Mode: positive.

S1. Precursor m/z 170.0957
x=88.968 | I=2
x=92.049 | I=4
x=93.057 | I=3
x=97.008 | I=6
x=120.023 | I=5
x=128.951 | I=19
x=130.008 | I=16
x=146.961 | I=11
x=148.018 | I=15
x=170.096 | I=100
Tentative composition C12H12N+. Eluted at 4.7 min.

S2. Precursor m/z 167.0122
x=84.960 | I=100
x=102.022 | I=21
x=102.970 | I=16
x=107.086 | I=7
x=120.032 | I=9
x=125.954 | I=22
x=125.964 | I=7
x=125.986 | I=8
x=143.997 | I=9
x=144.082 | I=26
Likely calcium adduct ion: CaC5H7N2O2+. Eluted at 4.9 min.

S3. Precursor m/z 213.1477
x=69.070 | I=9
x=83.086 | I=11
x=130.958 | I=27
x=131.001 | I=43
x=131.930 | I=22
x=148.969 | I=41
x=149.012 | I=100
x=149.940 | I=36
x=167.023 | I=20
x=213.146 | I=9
Ion formula C12H21O3+; adduct and structure open. This ion alone may not settle the call. Some main peaks are unassigned, so the spectrum may be mixed. Eluted at 5.1 min.

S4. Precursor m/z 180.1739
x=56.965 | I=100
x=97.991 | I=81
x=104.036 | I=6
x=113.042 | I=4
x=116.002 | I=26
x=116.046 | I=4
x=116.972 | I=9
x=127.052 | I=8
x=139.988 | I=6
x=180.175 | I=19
Tentative composition C12H22N+. This ion alone may not settle the call. Some main peaks are unassigned, so the spectrum may be mixed. Eluted at 4.8 min.

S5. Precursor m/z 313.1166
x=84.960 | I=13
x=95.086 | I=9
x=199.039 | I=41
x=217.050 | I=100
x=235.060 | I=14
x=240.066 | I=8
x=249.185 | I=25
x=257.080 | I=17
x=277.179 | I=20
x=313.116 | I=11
Low-mass fragments fit 95.086 C7H11+. Ranked ion formulas (unconfirmed): C17H17N2O4+ (62% of fragment height). Eluted at 5.2 min.

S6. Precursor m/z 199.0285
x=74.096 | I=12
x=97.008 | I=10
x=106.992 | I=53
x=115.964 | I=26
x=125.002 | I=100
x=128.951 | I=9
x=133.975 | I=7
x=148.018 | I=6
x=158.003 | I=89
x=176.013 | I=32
Reads as inorganic or metal-containing ion. This scan alone may not settle the call. Eluted at 5.0 min.

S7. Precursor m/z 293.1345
x=69.070 | I=7 | ann=C5H9+
x=81.070 | I=18 | ann=C6H9+
x=95.086 | I=12 | ann=C7H11+
x=107.086 | I=9 | ann=C8H11+
x=109.101 | I=5 | ann=C8H13+
x=151.111 | I=5 | ann=C10H15O+
x=218.091 | I=31 | ann=C11H15NaO3+•
x=262.117 | I=5 | ann=C13H19NaO4+•
x=275.200 | I=10
x=293.136 | I=100 | ann=C14H22NaO5+ (precursor)
Tentative composition C14H22NaO5+. Eluted at 5.1 min.

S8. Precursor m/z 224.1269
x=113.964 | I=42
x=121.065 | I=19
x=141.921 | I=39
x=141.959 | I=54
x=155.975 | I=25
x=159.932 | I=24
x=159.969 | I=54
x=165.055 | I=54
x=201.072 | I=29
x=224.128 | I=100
Tentative composition C12H18NO3+. The call may need more than this one scan. Some main peaks are unassigned, so the spectrum may be mixed. Eluted at 5.0 min.

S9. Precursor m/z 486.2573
x=140.107 | I=10 | ann=C8H14NO+
x=180.102 | I=16 | ann=C10H14NO2+
x=182.081 | I=12 | ann=C9H12NO3+
x=301.154 | I=6 | ann=C17H21N2O3+
x=329.149 | I=7 | ann=C18H21N2O4+
x=345.145 | I=8 | ann=C18H21N2O5+
x=346.152 | I=19 | ann=C18H22N2O5+•
x=361.175 | I=100 | ann=C19H25N2O5+
x=426.239 | I=17 | ann=C24H32N3O4+ loss of C2H4O2
x=486.259 | I=84 | ann=C26H36N3O6+ (precursor)
Ion C26H36N3O6+, likely [M+H]+ of C26H35N3O6; structure open. Eluted at 5.0 min.

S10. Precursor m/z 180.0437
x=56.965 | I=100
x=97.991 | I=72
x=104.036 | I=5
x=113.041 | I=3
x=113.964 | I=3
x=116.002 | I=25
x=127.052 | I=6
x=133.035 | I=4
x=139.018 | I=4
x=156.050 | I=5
Likely calcium adduct ion: CaC6H10N3O+. Eluted at 5.0 min.

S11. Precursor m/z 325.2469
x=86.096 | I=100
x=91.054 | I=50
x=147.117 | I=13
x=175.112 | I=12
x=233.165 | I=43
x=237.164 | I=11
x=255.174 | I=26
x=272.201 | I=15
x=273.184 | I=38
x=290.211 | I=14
Losses from the precursor: H2O + NH3 to 290.211. Low-mass fragments fit 147.117 C11H15+, 91.054 C7H7+, 86.096 C5H12N+. Ranked ion formulas (unconfirmed): C18H33N2O3+ (67% of fragment height). Eluted at 4.6 min.

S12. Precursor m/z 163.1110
x=82.014 | I=7
x=100.024 | I=32
x=105.033 | I=20 | ann=C7H5O+ loss of C4H10
x=107.049 | I=100 | ann=C7H7O+ loss of C4H8
x=118.035 | I=11
x=121.958 | I=28
x=123.040 | I=5
x=135.080 | I=80 | ann=C9H11O+ loss of C2H4
x=139.968 | I=5
x=163.112 | I=57 | ann=C11H15O+ (precursor)
Tentative composition C11H15O+. Possibly formed in the source. Eluted at 5.3 min.

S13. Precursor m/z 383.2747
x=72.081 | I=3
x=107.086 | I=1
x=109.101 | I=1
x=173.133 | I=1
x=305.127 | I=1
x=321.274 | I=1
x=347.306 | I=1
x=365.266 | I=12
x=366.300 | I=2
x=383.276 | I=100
Losses from the precursor: H2O to 365.266. Low-mass fragments fit 109.101 C8H13+, 107.086 C8H11+, 72.081 C4H10N+. Eluted at 5.1 min.

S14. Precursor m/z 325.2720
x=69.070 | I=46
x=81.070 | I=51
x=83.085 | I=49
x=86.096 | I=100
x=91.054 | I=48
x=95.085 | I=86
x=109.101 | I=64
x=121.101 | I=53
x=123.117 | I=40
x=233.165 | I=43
Low-mass fragments fit 123.117 C9H15+, 121.101 C9H13+, 109.101 C8H13+, 95.085 C7H11+, 91.054 C7H7+, 86.096 C5H12N+, 83.085 C6H11+, 81.070 C6H9+, 69.070 C5H9+. Eluted at 5.1 min.

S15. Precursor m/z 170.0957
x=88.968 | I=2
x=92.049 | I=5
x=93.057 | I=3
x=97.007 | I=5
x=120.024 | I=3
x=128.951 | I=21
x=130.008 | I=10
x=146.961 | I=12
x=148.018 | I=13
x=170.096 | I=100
Tentative composition C12H12N+. Eluted at 5.1 min.

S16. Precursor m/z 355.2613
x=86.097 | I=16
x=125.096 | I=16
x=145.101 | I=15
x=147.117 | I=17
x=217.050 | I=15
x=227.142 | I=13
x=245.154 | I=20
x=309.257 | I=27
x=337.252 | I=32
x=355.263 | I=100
Losses from the precursor: H2O to 337.252, CH2O2 to 309.257. Low-mass fragments fit 147.117 C11H15+, 145.101 C11H13+, 125.096 C8H13O+, 86.097 C5H12N+. Eluted at 4.6 min.

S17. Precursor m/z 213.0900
x=130.958 | I=6
x=131.002 | I=9
x=148.969 | I=9
x=149.012 | I=20
x=154.078 | I=8 | ann=C12H10+•
x=157.101 | I=6 | ann=C12H13+ loss of C2O2
x=167.086 | I=6 | ann=C13H11+ loss of CH2O2
x=185.096 | I=27 | ann=C13H13O+ loss of CO
x=195.080 | I=9 | ann=C14H11O+ loss of H2O
x=213.091 | I=100 | ann=C14H13O2+ (precursor)
Tentative composition C14H13O2+. Eluted at 5.1 min.

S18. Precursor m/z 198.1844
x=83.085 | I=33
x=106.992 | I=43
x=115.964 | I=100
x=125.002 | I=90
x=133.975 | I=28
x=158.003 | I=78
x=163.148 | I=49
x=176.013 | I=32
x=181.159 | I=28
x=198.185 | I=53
Tentative composition C12H24NO+. Some main peaks are unassigned, so the spectrum may be mixed. Eluted at 4.8 min.

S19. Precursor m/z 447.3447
x=85.065 | I=31 | ann=C5H9O+
x=95.086 | I=33 | ann=C7H11+
x=251.179 | I=55
x=253.195 | I=37
x=269.190 | I=100
x=271.204 | I=60
x=287.200 | I=90 | ann=C19H27O2+
x=289.217 | I=49 | ann=C19H29O2+
x=411.290 | I=67
x=429.300 | I=45
Tentative composition C28H47O4+. This scan alone may not settle the call. Eluted at 5.1 min.

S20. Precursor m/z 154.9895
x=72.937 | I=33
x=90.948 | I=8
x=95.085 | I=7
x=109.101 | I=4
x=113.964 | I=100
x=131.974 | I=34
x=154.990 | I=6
Reads as inorganic or metal-containing ion. Eluted at 4.5 min.

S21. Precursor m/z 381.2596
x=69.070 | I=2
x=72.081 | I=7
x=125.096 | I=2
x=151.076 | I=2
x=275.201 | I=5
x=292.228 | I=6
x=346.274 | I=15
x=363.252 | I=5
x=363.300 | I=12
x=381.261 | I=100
Low-mass fragments fit 151.076 C9H11O2+, 125.096 C8H13O+, 72.081 C4H10N+, 69.070 C5H9+. Eluted at 5.2 min.

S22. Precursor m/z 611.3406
x=108.081 | I=5 | ann=C7H10N+
x=150.091 | I=21 | ann=C9H12NO+
x=168.102 | I=100 | ann=C9H14NO2+
x=275.175 | I=25 | ann=C16H23N2O2+
x=293.185 | I=27 | ann=C16H25N2O3+
Tentative composition C33H47N4O7+. Likely class: Tetrapyrroles and derivatives. This scan alone may not settle the call. Eluted at 4.9 min.

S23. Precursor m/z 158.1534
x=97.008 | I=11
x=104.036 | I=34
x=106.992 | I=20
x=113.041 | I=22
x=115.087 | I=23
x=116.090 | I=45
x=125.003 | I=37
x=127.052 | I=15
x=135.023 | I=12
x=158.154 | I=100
Tentative composition C9H20NO+. Possibly formed in the source. Some main peaks are unassigned, so the spectrum may be mixed. Eluted at 4.8 min.

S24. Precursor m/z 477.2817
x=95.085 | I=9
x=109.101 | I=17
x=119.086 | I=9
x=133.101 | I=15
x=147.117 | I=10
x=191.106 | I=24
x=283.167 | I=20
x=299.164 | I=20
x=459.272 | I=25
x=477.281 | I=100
Losses from the precursor: H2O to 459.272. Low-mass fragments fit 147.117 C11H15+, 133.101 C10H13+, 119.086 C9H11+, 109.101 C8H13+, 95.085 C7H11+. Eluted at 5.1 min.

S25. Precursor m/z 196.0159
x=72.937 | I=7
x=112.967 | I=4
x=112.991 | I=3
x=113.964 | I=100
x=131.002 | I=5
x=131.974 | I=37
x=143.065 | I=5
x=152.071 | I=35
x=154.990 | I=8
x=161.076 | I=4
Likely iron adduct ion: FeC6H10N3O+. Eluted at 5.0 min.

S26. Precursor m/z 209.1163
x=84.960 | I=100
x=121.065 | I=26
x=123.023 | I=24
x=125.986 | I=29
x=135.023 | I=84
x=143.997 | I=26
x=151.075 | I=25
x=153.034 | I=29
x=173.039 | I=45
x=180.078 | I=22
Tentative composition C12H17O3+. Some main peaks are unassigned, so the spectrum may be mixed. Eluted at 4.6 min.

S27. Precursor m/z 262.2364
x=56.050 | I=3 | ann=C3H6N+
x=57.070 | I=2 | ann=C4H9+
x=58.065 | I=3 | ann=C3H8N+
x=74.060 | I=7 | ann=C3H8NO+
x=88.076 | I=2 | ann=C4H10NO+
x=118.086 | I=3 | ann=C5H12NO2+
x=122.081 | I=10 | ann=C4H12NO3+
x=214.216 | I=33 | ann=C13H28NO+ loss of CH4O2
x=244.226 | I=2 | ann=C14H30NO2+ loss of H2O
x=262.237 | I=100 | ann=C14H32NO3+ (precursor)
[M+H]+ of C14H31NO3; a weak lead is N,N-bis(2-hydroxyethyl)decan-1-amine oxide, CCCCCCCCCC[N+]([O-])(CCO)CCO or something close to it. Eluted at 4.7 min.
Possible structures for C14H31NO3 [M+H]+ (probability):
- N,N-bis(2-hydroxyethyl)decan-1-amine oxide, CCCCCCCCCC[N+]([O-])(CCO)CCO 0.65
- something else 0.35

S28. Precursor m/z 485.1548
x=107.049 | I=18 | ann=C7H7O+
x=121.101 | I=8 | ann=C9H13+
x=133.065 | I=18 | ann=C9H9O+
x=147.117 | I=12 | ann=C11H15+
x=165.054 | I=9 | ann=C9H9O3+
x=271.096 | I=17 | ann=C16H15O4+
x=285.148 | I=10 | ann=C18H21O3+
x=347.185 | I=8
x=441.167 | I=13 | ann=C26H26NaO5+ loss of CO2
x=485.157 | I=100 | ann=C27H26NaO7+ (precursor)
Ion C27H26NaO7+, likely [M+Na]+ of C27H26O7; structure open. This ion alone may not settle the call. Eluted at 4.7 min.

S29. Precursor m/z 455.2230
x=95.086 | I=13 | ann=C7H11+
x=107.086 | I=7 | ann=C8H11+
x=109.101 | I=12 | ann=C8H13+
x=119.085 | I=7 | ann=C9H11+
x=121.101 | I=7 | ann=C9H13+
x=125.096 | I=15 | ann=C8H13O+
x=187.149 | I=5
x=211.094 | I=42 | ann=C9H16NaO4+
x=267.119 | I=40 | ann=C12H20NaO5+
x=455.224 | I=100 | ann=C21H36NaO9+ (precursor)
Tentative composition C21H36NaO9+. This scan alone may not settle the call. Eluted at 5.0 min.

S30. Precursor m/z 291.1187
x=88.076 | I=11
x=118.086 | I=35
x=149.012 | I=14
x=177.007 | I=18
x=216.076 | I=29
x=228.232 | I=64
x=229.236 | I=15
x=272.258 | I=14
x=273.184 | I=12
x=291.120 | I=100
Tentative composition C14H20NaO5+. This scan alone may not settle the call. Eluted at 4.7 min.

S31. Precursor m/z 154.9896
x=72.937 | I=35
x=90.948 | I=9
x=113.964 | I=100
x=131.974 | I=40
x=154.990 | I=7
Reads as inorganic or metal-containing ion. Eluted at 5.0 min.

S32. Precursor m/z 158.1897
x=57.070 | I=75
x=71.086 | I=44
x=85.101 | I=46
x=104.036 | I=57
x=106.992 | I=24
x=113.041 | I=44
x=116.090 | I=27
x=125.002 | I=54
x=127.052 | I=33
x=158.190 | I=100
Ion formula C10H24N+; adduct and structure open. Eluted at 4.7 min.

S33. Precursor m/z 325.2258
x=84.081 | I=8 | ann=C5H10N+
x=86.096 | I=100 | ann=C5H12N+
x=91.054 | I=47 | ann=C7H7+ benzyl/tropylium
x=133.101 | I=4
x=161.096 | I=3
x=233.165 | I=40 | ann=C14H21N2O+ loss of C7H8
x=255.174 | I=6 | ann=C18H23O+ loss of C3H6N2
x=273.184 | I=9
x=290.211 | I=4
x=325.227 | I=11 | ann=C21H29N2O+ (precursor)
[M]+ of C21H29N2O, probably Denatonium, CC[N+](CC)(CC(=O)Nc1c(C)cccc1C)Cc1ccccc1. Eluted at 4.6 min.
Possible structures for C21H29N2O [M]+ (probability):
- Denatonium, CC[N+](CC)(CC(=O)Nc1c(C)cccc1C)Cc1ccccc1 0.83
- something else 0.17

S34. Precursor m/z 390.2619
x=81.070 | I=6 | ann=C6H9+
x=227.143 | I=9 | ann=C16H19O+
x=245.153 | I=10 | ann=C16H21O2+
x=272.201 | I=6 | ann=C18H26NO+
x=290.212 | I=8 | ann=C18H28NO2+
x=309.257 | I=27
x=337.252 | I=20
x=355.262 | I=27
x=372.290 | I=7
x=390.263 | I=100 | ann=C23H36NO4+ (precursor)
Tentative composition C23H36NO4+. Eluted at 4.5 min.

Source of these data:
Organism: Ovis aries
Mass spectrometer: Q Exactive
Preparation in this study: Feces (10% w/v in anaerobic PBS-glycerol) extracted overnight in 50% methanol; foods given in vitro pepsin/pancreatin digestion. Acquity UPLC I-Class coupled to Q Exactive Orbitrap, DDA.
Method: LC-MS/MS, Q Exactive, DDA
Extract: 50% methanol
Material: feces
Title: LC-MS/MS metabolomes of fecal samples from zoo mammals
Keywords: Feces
